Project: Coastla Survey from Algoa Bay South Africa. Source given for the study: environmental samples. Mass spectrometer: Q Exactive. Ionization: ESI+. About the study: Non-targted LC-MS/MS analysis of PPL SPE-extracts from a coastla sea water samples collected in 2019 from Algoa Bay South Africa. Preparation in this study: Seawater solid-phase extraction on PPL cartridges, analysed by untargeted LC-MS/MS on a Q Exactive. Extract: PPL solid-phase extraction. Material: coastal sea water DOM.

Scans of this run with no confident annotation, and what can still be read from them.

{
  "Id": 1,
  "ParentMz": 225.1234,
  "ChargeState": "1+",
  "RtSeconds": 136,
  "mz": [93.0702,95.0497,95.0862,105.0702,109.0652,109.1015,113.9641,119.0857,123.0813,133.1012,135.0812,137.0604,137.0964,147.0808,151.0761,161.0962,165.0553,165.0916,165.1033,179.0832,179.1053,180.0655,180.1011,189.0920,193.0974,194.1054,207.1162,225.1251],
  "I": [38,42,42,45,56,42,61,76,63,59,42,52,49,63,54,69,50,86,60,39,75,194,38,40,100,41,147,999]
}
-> C11H17N2O3+; most likely C11H16N2O3 as [M+H]+. No structure assigned. Confidence 0.74.
Assigned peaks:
  93.0702 C7H9+
  95.0497 C6H7O+
  95.0862 C7H11+
  105.0702 C8H9+
  109.0652 C7H9O+
  109.1015 C8H13+
  119.0857 C9H11+
  137.0604 C8H9O2+ loss of C3H8N2O
  137.0964 C9H13O+ loss of C2H4N2O2
  147.0808 C10H11O+ loss of CH6N2O2
  151.0761 C9H11O2+ loss of C2H6N2O
  165.0553 C9H9O3+ loss of C2H8N2
  165.0916 C10H13O2+ loss of CH4N2O
  165.1033 C9H13N2O+ loss of C2H4O2
  180.0655 C9H10NO3+ loss of C2H7N
  193.0974 C10H13N2O2+ loss of CH4O
  194.1054 C10H14N2O2+•
  225.1251 C11H17N2O3+ (precursor)

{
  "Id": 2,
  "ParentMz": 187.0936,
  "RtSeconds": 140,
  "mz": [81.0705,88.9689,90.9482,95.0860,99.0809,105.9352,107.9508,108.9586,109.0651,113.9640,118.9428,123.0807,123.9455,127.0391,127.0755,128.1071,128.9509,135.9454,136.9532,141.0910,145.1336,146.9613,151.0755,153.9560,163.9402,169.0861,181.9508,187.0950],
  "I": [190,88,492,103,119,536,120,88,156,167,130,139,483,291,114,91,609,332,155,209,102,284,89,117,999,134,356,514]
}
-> The ion is C7H16NaO4+. Another ion of the same compound would help confirm this. Much of the strong signal is not assigned to this ion.

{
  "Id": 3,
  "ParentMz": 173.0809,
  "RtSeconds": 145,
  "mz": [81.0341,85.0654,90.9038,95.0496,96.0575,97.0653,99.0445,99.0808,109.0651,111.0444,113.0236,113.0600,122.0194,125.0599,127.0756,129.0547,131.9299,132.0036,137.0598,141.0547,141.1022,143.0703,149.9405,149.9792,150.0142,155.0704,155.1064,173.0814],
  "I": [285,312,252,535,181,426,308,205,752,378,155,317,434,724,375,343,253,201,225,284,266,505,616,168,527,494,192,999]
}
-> C8H13O4+; most likely C8H12O4 as [M+H]+. No structure assigned. Confidence 0.71.
Assigned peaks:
  81.0341 C5H5O+ loss of C3H8O3
  85.0654 C5H9O+ loss of C3H4O3
  95.0496 C6H7O+ loss of C2H6O3
  97.0653 C6H9O+ loss of C2H4O3
  99.0445 C5H7O2+ loss of C3H6O2
  99.0808 C6H11O+ loss of C2H2O3
  109.0651 C7H9O+ loss of CH2O2 + H2O
  111.0444 C6H7O2+ loss of C2H6O2
  113.0236 C5H5O3+ loss of C3H8O
  113.0600 C6H9O2+ loss of C2H4O2
  125.0599 C7H9O2+ loss of CH4O2
  127.0756 C7H11O2+ loss of CH2O2
  129.0547 C6H9O3+ loss of C2H4O
  137.0598 C8H9O2+ loss of 2 H2O
  141.0547 C7H9O3+ loss of CH4O
  143.0703 C7H11O3+ loss of CH2O
  155.0704 C8H11O3+ loss of H2O
  173.0814 C8H13O4+ (precursor)

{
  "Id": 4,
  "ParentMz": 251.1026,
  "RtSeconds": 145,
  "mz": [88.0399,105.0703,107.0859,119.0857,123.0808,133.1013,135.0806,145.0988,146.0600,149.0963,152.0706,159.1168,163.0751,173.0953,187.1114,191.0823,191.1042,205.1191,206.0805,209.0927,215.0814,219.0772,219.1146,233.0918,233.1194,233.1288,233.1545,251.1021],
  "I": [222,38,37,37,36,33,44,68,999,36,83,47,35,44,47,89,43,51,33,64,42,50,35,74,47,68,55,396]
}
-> C12H15N2O4+; most likely C12H14N2O4 as [M+H]+. No structure assigned. A better scan would help confirm this. Confidence 0.76.
Assigned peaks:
  88.0399 C3H6NO2+
  146.0600 C9H8NO+
  152.0706 C8H10NO2+ loss of C4H5NO2
  191.0823 C10H11N2O2+ loss of C2H4O2
  209.0927 C10H13N2O3+ loss of C2H2O
  215.0814 C12H11N2O2+ loss of 2 H2O
  219.0772 C11H11N2O3+ loss of CH4O
  233.0918 C12H13N2O3+ loss of H2O
  251.1021 C12H15N2O4+ (precursor)

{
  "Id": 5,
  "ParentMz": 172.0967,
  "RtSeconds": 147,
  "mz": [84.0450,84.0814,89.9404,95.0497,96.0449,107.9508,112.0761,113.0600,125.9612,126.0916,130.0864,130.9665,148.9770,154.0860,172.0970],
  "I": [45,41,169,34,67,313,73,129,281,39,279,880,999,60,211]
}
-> The ion is C8H14NO3+. A better scan would help confirm this. Much of the strong signal is not assigned to this ion.

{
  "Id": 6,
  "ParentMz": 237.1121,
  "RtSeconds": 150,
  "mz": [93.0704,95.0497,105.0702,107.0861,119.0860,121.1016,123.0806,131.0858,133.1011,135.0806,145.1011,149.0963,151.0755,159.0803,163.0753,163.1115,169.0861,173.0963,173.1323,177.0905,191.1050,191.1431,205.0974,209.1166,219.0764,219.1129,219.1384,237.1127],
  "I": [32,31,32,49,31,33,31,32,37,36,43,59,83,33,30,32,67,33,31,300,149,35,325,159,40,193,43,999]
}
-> Best ion formula, uncertain: C13H17O4+. Confidence 0.81.
Assigned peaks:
  93.0704 C7H9+
  95.0497 C6H7O+
  105.0702 C8H9+
  107.0861 C8H11+
  119.0860 C9H11+
  131.0858 C10H11+
  151.0755 C9H11O2+ loss of C4H6O2
  159.0803 C11H11O+ loss of C2H6O3
  163.0753 C10H11O2+ loss of C3H6O2
  163.1115 C11H15O+ loss of C2H2O3
  169.0861 C9H13O3+ loss of C4H4O
  177.0905 C11H13O2+ loss of C2H4O2
  209.1166 C12H17O3+ loss of CO
  237.1127 C13H17O4+ (precursor)

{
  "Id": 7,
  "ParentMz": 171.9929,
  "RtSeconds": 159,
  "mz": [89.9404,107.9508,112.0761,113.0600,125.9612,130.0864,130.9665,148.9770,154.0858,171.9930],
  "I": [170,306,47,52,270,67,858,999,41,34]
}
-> Reads as inorganic or metal-containing ion. Confidence 0.80.

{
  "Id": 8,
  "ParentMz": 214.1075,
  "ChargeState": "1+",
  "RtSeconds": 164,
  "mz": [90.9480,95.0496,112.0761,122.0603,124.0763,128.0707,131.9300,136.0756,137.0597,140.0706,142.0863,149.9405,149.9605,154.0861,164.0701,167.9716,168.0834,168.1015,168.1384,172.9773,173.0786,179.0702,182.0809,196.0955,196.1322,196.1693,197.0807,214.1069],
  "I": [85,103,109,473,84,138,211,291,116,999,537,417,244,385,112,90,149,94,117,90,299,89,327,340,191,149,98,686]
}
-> C10H16NO4+; most likely C10H15NO4 as [M+H]+. No structure assigned. Confidence 0.84.
Assigned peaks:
  95.0496 C6H7O+
  112.0761 C6H10NO+
  122.0603 C7H8NO+ loss of C3H8O3
  124.0763 C7H10NO+ loss of C3H6O3
  128.0707 C6H10NO2+ loss of C4H6O2
  136.0756 C8H10NO+ loss of C2H6O3
  137.0597 C8H9O2+ loss of C2H7NO2
  140.0706 C7H10NO2+ loss of C3H6O2
  142.0863 C7H12NO2+ loss of C3H4O2
  154.0861 C8H12NO2+ loss of C2H4O2
  164.0701 C9H10NO2+ loss of CH6O2
  168.1015 C9H14NO2+ loss of CH2O2
  179.0702 C10H11O3+ loss of H2O + NH3
  182.0809 C9H12NO3+ loss of CH4O
  197.0807 C10H13O4+ loss of NH3
  214.1069 C10H16NO4+ (precursor)

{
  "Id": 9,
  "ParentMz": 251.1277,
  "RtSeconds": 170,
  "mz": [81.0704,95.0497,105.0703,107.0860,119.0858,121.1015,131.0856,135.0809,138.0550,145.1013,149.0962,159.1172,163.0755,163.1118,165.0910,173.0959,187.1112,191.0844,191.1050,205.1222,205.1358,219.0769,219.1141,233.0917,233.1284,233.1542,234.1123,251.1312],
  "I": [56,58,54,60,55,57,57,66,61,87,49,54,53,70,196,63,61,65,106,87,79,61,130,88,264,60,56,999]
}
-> Neutral losses: CH2O2 to 205.1222, C5H8O4 to 119.0858, C6H10O4 to 105.0703. By mass alone: 163.1118 C11H15O+, 131.0856 C10H11+, 119.0858 C9H11+, 107.0860 C8H11+, 105.0703 C8H9+, 95.0497 C6H7O+, 81.0704 C6H9+.

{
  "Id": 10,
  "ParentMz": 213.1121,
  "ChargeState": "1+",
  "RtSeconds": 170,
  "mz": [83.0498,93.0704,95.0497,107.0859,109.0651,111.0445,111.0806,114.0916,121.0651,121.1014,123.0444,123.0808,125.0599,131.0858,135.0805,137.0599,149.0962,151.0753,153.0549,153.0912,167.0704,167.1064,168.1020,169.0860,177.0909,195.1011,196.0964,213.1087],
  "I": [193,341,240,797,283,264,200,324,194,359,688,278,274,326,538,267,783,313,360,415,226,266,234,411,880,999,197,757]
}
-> Neutral losses: H2O to 195.1011, 2 H2O to 177.0909, CH2O2 to 167.1064, C2H4O2 to 153.0912. By mass alone: 167.0704 C9H11O3+, 153.0912 C9H13O2+, 153.0549 C8H9O3+, 137.0599 C8H9O2+, 125.0599 C7H9O2+, 123.0444 C7H7O2+, 121.0651 C8H9O+, 111.0806 C7H11O+, 111.0445 C6H7O2+, 109.0651 C7H9O+, 107.0859 C8H11+, 95.0497 C6H7O+, 93.0704 C7H9+.

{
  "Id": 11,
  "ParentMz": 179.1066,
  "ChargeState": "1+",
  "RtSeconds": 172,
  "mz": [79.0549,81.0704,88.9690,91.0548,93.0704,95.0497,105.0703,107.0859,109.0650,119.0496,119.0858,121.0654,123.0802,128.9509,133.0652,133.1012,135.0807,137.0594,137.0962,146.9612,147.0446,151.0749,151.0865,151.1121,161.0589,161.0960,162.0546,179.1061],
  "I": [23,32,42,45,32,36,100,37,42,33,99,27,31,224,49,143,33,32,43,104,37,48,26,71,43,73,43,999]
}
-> The ion is C11H15O2+. Confidence 1.00.
Assigned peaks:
  79.0549 C6H7+
  81.0704 C6H9+ loss of C5H6O2
  91.0548 C7H7+ loss of C4H8O2
  93.0704 C7H9+ loss of C4H6O2
  95.0497 C6H7O+ loss of C5H8O
  105.0703 C8H9+ loss of C3H6O2
  107.0859 C8H11+ loss of C3H4O2
  109.0650 C7H9O+ loss of C4H6O
  119.0496 C8H7O+ loss of C3H8O
  119.0858 C9H11+ loss of C2H4O2
  121.0654 C8H9O+ loss of C3H6O
  133.0652 C9H9O+ loss of C2H6O
  137.0594 C8H9O2+ loss of C3H6
  137.0962 C9H13O+ loss of C2H2O
  151.0749 C9H11O2+ loss of C2H4
  151.1121 C10H15O+ loss of CO
  179.1061 C11H15O2+ (precursor)

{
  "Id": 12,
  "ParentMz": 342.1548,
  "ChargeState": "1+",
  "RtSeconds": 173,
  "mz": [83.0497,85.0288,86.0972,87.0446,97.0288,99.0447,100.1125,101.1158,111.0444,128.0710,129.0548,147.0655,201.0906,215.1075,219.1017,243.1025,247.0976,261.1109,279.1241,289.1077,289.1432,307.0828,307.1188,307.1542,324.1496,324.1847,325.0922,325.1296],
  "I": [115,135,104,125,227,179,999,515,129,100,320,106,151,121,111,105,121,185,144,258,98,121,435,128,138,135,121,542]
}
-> Reads as metal adduct ion. Confidence 0.54.

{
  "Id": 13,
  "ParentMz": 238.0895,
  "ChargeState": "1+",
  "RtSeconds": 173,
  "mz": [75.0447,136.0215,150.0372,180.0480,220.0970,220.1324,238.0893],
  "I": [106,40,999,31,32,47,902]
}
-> Formula candidates: C12H16NO2S+ 0.83. If right, neutral C12H15NO2S, [M+H]+. If C12H16NO2S+: fragments: 150.0372 C8H8NS+, 136.0215 C7H6NS+, 75.0447 C3H7O2+.

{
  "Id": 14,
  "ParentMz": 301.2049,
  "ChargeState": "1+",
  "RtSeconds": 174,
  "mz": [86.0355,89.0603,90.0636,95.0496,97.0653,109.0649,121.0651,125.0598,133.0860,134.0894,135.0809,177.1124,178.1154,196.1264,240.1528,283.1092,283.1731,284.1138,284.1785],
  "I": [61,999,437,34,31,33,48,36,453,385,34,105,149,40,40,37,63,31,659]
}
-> Neutral losses: NH3 to 284.1785. By mass alone: 89.0603 C4H9O2+. Commonly read as 89.0603 (polyethylene glycol unit), though other structures fit.

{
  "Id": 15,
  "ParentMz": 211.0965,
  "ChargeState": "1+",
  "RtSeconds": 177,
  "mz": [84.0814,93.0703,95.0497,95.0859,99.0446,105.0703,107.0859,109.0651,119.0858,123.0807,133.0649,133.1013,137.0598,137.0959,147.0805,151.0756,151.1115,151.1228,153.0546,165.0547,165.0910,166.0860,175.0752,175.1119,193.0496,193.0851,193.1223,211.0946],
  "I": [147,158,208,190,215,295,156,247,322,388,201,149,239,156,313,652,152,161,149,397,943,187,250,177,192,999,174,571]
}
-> Neutral losses: CH2O2 to 165.0910, C2H6O to 165.0547, C2H4O2 to 151.0756, CH2O2 + H2O to 147.0805. By mass alone: 153.0546 C8H9O3+, 151.1115 C10H15O+, 151.0756 C9H11O2+, 137.0959 C9H13O+, 137.0598 C8H9O2+, 119.0858 C9H11+, 109.0651 C7H9O+, 107.0859 C8H11+, 105.0703 C8H9+, 99.0446 C5H7O2+, 95.0859 C7H11+, 95.0497 C6H7O+, 93.0703 C7H9+.
